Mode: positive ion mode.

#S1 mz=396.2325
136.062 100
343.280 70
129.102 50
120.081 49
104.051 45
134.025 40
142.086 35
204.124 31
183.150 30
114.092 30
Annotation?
No confident formula. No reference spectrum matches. Eluted at 4.4 min.

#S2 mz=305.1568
131.048 100 C9H7O+
103.053 26 C8H7+
132.052 10
175.119 7 C6H15N4O2+
305.160 6 C15H21N4O3+ (precursor)
158.092 5 C6H12N3O2+
112.086 3
110.059 3
119.063 3
104.054 2
Best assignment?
Tentatively N=C(N)NCCCC(NC(=O)C=Cc1ccccc1)C(=O)O (C15H20N4O3, [M+H]+). Likely class: Carboxylic acids and derivatives. Eluted at 4.5 min.
Possible structures for C15H20N4O3 [M+H]+ (probability): N=C(N)NCCCC(NC(=O)C=Cc1ccccc1)C(=O)O, p=0.62 | other, p=0.38

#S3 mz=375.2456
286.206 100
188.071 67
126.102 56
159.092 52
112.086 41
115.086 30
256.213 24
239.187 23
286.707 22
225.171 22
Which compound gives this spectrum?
Small ions: 115.086 C5H11N2O+. No confident formula. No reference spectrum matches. Eluted at 4.7 min.

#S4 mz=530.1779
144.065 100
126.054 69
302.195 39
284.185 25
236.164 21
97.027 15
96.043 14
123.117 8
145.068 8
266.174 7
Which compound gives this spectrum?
Formula candidates: C27H32NO8S+, score 0.11. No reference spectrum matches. Eluted at 5.7 min.

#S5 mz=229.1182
117.069 100 C9H9+
141.069 90 C11H9+ loss of C4H8O2
169.101 57 C13H13+ loss of C2H4O2
115.053 36 C9H7+
129.068 34 C10H9+
103.055 23 C8H7+
128.061 23
155.084 22 C12H11+ loss of C3H6O2
154.076 21
143.085 21 C11H11+ loss of C4H6O2
Annotation?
Ion formula C15H17O2+; adduct and structure open. A better scan would help confirm this. Eluted at 6.8 min.
Possible structures for C15H16O2 [M+H]+ (probability): O=C1C=CCC(CC=CCc2ccccc2)O1 (in silico), p=0.07 | 1-(furan-2-yl)-5-phenylpentan-1-one, O=C(CCCCc1ccccc1)c1ccco1, p=0.03 | other, p=0.90

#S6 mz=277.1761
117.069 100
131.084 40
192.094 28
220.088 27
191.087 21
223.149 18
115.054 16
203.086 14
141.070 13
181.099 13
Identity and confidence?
Formula candidates: C17H25O3+, score 0.30. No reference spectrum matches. Eluted at 8.5 min.

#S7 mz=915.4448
133.085 100 C6H13O3+
117.090 60 C6H13O2+
458.228 44
124.079 38
157.122 38 C9H17O2+
177.114 37
102.066 32
168.107 28
146.092 25
99.079 25 C6H11O+
What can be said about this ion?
Tentative composition C44H73N2O14P2+. Another ion of the same compound would help confirm this. Eluted at 8.7 min.

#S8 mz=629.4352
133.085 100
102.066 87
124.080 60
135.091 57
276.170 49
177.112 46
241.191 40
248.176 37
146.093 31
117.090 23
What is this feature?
No confident formula. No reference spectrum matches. Eluted at 8.9 min.

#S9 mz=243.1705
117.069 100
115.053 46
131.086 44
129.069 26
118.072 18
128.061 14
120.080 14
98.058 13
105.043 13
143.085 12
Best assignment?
Formula candidates: C12H23N2O3+, score 0.12. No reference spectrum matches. Eluted at 11.0 min.

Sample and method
Organism: Photorhabdus or Xenorhabdus
Acquired on: impact
Preparation in this study: Bacterial cultures grown in two media, extracted with methanol, analysed by LC-MS/MS on a Bruker impact qTOF.
Study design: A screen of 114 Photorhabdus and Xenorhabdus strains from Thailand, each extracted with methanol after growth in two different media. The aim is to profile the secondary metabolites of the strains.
Extract: methanol
Material: bacterial culture extract
Method: Bruker impact qTOF LC-MS/MS
Project: PhotoXeno Thai screen
